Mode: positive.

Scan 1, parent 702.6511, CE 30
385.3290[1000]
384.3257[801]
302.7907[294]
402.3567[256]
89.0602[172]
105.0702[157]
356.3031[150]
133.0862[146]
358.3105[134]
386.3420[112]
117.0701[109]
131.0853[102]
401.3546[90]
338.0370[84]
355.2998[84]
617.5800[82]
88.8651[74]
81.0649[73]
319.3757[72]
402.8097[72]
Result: No confident formula. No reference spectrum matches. The spectrum may be mixed. RT = 13.5 min

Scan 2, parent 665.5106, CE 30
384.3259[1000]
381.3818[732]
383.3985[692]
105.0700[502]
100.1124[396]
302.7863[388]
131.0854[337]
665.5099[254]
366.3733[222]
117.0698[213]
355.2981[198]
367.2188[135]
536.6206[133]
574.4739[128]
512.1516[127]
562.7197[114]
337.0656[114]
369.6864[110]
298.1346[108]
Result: No confident formula. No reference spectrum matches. The spectrum may be mixed. RT = 13.5 min

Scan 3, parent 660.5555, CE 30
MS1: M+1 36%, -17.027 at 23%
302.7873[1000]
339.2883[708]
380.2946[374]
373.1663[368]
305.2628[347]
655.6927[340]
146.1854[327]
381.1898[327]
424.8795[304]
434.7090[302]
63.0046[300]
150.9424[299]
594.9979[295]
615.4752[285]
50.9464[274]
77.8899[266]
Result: The ion is C41H74NO5+. A better scan would help confirm this. Some main peaks are unassigned, so the spectrum may be mixed. RT = 13.5 min

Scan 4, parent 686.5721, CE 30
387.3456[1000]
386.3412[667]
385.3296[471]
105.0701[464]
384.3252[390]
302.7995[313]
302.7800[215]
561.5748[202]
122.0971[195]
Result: No confident formula. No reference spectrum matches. The spectrum may be mixed. RT = 13.5 min

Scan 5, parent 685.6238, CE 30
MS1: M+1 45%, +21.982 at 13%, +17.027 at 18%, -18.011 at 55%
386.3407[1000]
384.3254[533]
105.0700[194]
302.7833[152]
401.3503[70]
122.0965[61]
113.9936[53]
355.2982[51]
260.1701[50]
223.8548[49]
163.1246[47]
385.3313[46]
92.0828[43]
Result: Best ion formula, uncertain: C44H81N2O3+. RT = 13.5 min

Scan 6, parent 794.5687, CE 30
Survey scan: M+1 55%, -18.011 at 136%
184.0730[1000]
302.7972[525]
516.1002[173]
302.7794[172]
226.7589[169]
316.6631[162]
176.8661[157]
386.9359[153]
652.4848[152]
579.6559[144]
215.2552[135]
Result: Best ion formula, uncertain: C45H81NO8P+. Some main peaks are unassigned, so the spectrum may be mixed. RT = 13.5 min

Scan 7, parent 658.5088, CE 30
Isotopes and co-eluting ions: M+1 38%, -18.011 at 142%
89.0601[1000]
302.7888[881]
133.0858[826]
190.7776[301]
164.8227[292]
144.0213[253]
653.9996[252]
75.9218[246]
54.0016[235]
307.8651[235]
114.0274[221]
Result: Best ion formula, uncertain: C33H72NO11+. Some main peaks are unassigned, so the spectrum may be mixed. RT = 13.6 min

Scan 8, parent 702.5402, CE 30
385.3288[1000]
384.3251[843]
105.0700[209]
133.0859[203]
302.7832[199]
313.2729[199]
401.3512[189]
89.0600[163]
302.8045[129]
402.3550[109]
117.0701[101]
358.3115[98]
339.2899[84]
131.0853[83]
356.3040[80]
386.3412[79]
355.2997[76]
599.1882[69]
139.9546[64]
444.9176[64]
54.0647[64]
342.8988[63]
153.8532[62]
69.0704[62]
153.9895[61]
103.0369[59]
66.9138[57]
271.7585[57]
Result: No confident formula. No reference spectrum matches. The spectrum may be mixed. RT = 13.6 min

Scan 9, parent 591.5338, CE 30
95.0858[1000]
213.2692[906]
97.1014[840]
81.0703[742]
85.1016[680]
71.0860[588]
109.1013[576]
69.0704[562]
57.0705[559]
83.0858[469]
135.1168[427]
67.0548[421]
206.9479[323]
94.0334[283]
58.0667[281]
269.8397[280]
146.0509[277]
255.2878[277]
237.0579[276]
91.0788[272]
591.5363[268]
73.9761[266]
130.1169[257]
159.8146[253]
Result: Best ion formula, uncertain: C38H71O4+. The spectrum may be mixed. RT = 13.6 min.
Fragment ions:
57.0705 C4H9+
67.0548 C5H7+
69.0704 C5H9+
71.0860 C5H11+
81.0703 C6H9+
83.0858 C6H11+
85.1016 C6H13+
95.0858 C7H11+
97.1014 C7H13+
109.1013 C8H13+
135.1168 C10H15+
591.5363 precursor

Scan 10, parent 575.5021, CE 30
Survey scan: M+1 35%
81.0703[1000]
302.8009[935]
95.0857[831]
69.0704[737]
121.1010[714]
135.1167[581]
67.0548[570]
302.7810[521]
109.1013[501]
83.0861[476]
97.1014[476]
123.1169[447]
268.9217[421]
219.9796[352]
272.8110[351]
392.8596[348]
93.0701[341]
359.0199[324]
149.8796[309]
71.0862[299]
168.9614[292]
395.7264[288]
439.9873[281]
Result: Likely formula C37H68O5 ([M+H-H2O]+, ion C37H67O4+). Class: Glycerolipids. A better scan would help confirm this. RT = 13.6 min.
Fragment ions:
67.0548 C5H7+
69.0704 C5H9+
71.0862 C5H11+
81.0703 C6H9+
83.0861 C6H11+
93.0701 C7H9+
95.0857 C7H11+
97.1014 C7H13+
109.1013 C8H13+
121.1010 C9H13+
123.1169 C9H15+
135.1167 C10H15+

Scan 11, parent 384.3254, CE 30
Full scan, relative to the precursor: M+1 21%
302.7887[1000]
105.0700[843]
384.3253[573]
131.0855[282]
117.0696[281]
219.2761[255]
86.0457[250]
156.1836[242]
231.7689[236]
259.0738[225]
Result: No confident formula. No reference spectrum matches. RT = 13.6 min

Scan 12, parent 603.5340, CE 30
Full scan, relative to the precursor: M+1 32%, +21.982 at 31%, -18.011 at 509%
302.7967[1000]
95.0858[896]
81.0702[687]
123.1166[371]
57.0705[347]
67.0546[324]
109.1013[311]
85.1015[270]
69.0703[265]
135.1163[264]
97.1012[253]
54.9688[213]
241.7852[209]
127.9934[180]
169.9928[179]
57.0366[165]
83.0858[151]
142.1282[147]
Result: Best ion formula, uncertain: C39H71O4+. The call may need more than this one scan. RT = 13.6 min.
Fragment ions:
57.0705 C4H9+
67.0546 C5H7+
69.0703 C5H9+
81.0702 C6H9+
83.0858 C6H11+
85.1015 C6H13+
95.0858 C7H11+
97.1012 C7H13+
109.1013 C8H13+
123.1166 C9H15+
135.1163 C10H15+

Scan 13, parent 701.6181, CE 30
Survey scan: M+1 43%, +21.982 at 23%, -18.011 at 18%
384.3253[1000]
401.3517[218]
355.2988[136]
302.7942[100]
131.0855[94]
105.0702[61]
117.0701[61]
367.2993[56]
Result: Best ion formula, uncertain: C44H81N2O4+. RT = 13.6 min.
Candidates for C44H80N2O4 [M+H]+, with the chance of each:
CCCCCCC(O)CCCCCCCCCCC(=O)NCc1cccc(CNC(=O)CCCCCCCCCCC(O)CCCCCC)c1 (49%)
something else (51%)
Fragment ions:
105.0702 C8H9+
117.0701 C9H9+
131.0855 C10H11+
367.2993 C26H39O+

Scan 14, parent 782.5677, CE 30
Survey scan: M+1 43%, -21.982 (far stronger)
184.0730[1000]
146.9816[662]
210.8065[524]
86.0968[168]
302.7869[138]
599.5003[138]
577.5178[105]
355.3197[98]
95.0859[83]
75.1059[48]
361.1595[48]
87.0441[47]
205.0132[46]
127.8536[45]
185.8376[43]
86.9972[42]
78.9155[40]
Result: Best ion formula, uncertain: C42H82NNaO8P+. Class: Glycerophospholipids. RT = 13.6 min.
Fragment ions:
86.0968 C5H12N+
87.0441 C4H7O2+
95.0859 C7H11+
146.9816 C2H5NaO4P+
577.5178 C35H70NaO4+

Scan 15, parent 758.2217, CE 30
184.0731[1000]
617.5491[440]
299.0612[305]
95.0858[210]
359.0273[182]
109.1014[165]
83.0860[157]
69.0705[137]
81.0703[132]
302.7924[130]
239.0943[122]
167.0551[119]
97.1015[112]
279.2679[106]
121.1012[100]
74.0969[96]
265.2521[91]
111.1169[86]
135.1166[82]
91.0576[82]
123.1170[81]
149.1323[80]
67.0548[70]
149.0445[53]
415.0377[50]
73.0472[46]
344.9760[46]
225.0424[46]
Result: Likely siloxane background ion. A better scan would help confirm this. The spectrum may be mixed. RT = 13.6 min

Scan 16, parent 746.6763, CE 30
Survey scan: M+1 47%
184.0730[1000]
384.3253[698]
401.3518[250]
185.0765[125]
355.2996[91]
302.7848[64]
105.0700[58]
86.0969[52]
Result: No confident formula. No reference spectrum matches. RT = 13.6 min

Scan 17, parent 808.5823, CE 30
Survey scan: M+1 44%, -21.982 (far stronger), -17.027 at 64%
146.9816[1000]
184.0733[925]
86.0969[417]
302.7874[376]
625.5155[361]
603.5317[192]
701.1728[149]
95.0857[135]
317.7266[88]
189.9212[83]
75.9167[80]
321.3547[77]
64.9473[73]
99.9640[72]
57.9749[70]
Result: Best ion formula, uncertain: C44H84NNaO8P+. Class: Glycerophospholipids. A better scan would help confirm this. RT = 13.6 min.
Fragment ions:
86.0969 C5H12N+
95.0857 C7H11+
146.9816 C2H5NaO4P+

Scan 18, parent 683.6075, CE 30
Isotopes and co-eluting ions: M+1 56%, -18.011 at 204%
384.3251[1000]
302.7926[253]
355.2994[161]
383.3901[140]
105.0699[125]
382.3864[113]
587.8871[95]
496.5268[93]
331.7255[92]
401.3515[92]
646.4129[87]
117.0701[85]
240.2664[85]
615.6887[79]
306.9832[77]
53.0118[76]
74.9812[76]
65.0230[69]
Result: Ranked ion formulas (unconfirmed): C42H84O4P+ 0.08. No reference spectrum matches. RT = 13.6 min

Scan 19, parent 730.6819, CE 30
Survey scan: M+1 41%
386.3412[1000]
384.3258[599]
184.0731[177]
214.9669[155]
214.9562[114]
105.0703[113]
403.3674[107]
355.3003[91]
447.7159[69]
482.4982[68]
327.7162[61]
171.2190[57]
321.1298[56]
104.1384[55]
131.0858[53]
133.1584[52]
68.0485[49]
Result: No confident formula. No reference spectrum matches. RT = 13.6 min

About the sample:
Acquired on: Thermo Q Exactive HF-X Orbitrap
Run type: pooled QC
Method: data-dependent MS2, positive mode
Run details: chromatography: Reversed phase; Thermo Accucore C30 (150 x 2.1mm,2.6um); material: Hep3B Cells
Data set: Hep3B PNPLA3 wild type and PNPLA3(I148M) lipidomics
